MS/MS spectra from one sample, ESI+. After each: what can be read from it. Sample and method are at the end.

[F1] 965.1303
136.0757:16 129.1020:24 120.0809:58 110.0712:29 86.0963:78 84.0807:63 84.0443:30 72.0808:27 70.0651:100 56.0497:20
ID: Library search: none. No confident formula. Low-mass fragments fit 136.0757 C8H10NO+, 129.1020 C6H13N2O+, 120.0809 C8H10N+, 110.0712 C5H8N3+, 86.0963 C5H12N+, 84.0807 C5H10N+, 84.0443 C4H6NO+, 72.0808 C4H10N+, 70.0651 C4H8N+, 56.0497 C3H6N+. Often a marker: 136.0757 (tyrosine immonium), 120.0809 (phenylalanine immonium), 110.0712 (histidine immonium); isomers are possible. RT 321 s.

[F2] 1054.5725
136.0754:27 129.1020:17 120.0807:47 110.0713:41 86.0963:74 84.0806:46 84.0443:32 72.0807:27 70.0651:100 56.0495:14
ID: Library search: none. No confident formula. Low-mass fragments fit 136.0754 C8H10NO+, 129.1020 C6H13N2O+, 120.0807 C8H10N+, 110.0713 C5H8N3+, 86.0963 C5H12N+, 84.0806 C5H10N+, 84.0443 C4H6NO+, 72.0807 C4H10N+, 70.0651 C4H8N+, 56.0495 C3H6N+. Often a marker: 136.0754 (tyrosine immonium), 120.0807 (phenylalanine immonium), 110.0713 (histidine immonium); isomers are possible. RT 321 s.

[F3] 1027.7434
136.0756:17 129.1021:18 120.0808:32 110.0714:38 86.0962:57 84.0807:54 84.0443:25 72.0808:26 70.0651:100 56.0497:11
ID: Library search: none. No confident formula. Low-mass fragments fit 136.0756 C8H10NO+, 129.1021 C6H13N2O+, 120.0808 C8H10N+, 110.0714 C5H8N3+, 86.0962 C5H12N+, 84.0807 C5H10N+, 84.0443 C4H6NO+, 72.0808 C4H10N+, 70.0651 C4H8N+, 56.0497 C3H6N+. Often a marker: 136.0756 (tyrosine immonium), 120.0808 (phenylalanine immonium), 110.0714 (histidine immonium); isomers are possible. RT 321 s.

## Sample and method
Sample origin: Mus musculus
Mass spectrometer: Q Exactive
Material: kidney
Extract: 70% methanol
Genotype: Baat knockout
Data set: BAAT knockout mouse metabolome
